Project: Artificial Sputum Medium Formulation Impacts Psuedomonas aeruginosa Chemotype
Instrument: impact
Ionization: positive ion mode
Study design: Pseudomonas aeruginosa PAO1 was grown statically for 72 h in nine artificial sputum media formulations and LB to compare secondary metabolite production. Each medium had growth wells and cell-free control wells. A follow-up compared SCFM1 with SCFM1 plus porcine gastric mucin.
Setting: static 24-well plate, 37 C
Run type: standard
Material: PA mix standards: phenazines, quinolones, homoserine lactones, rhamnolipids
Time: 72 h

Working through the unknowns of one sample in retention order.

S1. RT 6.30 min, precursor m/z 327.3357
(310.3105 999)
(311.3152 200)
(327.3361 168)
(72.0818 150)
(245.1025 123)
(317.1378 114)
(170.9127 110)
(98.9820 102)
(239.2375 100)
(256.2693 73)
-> C20H43N2O+; most likely C20H42N2O as [M+H]+. No structure assigned. Estimated probability 0.90.
Candidates for C20H42N2O [M+H]+, with the chance of each: N-(2-aminoethyl)octadecanamide, CCCCCCCCCCCCCCCCCC(=O)NCCN: 0.15; palmitoylputrescine, CCCCCCCCCCCCCCCC(=O)NCCCCN: 0.04; 4-amino-N-hexadecylbutanamide, CCCCCCCCCCCCCCCCNC(=O)CCCN: 0.03; other: 0.78
Annotated peaks: 327.3361 C20H43N2O+ (precursor); 310.3105 C20H40NO+ (NH3 lost)

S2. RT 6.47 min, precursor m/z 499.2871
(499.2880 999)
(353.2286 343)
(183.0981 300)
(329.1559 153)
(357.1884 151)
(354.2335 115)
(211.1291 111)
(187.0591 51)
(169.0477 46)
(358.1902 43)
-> Tentatively CCCCCCCC(CC(=O)O)OC(=O)CC(CCCCC)OC1OC(C)C(O)C(O)C1O or a related isomer (C24H44O9, [M+Na]+). Class: Fatty Acyls. Estimated probability 0.52.
Candidates for C24H44O9 [M+Na]+, with the chance of each: CCCCCCCC(CC(=O)O)OC(=O)CC(CCCCC)OC1OC(C)C(O)C(O)C1O: 0.14; CCCCCCCC(CC(=O)OC(CCCCC)CC(=O)O)OC1OC(C)C(O)C(O)C1O (in silico): 0.05; other: 0.81
Annotated peaks: 499.2880 C24H44NaO9+ (precursor); 353.2286 C18H34NaO5+ (C6H10O4 lost); 211.1291 C10H20NaO3+; 187.0591 C8H11O5+; 183.0981 C8H16NaO3+; 169.0477 C8H9O4+

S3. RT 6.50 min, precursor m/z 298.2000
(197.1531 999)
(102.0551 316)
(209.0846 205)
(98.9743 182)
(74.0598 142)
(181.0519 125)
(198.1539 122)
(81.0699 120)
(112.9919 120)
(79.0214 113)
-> Tentatively 3-oxo-C12 homoserine lactone, CCCCCCCCCC(=O)CC(=O)NC1CCOC1=O (C16H27NO4, [M+H]+). Class: Carboxylic acids and derivatives. Estimated probability 0.58.
Candidates for C16H27NO4 [M+H]+, with the chance of each: 3-oxo-C12 homoserine lactone, CCCCCCCCCC(=O)CC(=O)NC1CCOC1=O: 0.58; 4-oxo-N-[(3S)-2-oxooxolan-3-yl]dodecanamide, CCCCCCCCC(=O)CCC(=O)NC1CCOC1=O: 0.04; 5-oxo-N-[(3S)-2-oxooxolan-3-yl]dodecanamide, CCCCCCCC(=O)CCCC(=O)NC1CCOC1=O: 0.03; other: 0.35
Annotated peaks: 197.1531 C12H21O2+ (C4H7NO2 lost); 102.0551 C4H8NO2+ (C12H20O2 lost); 81.0699 C6H9+; 74.0598 C3H8NO+
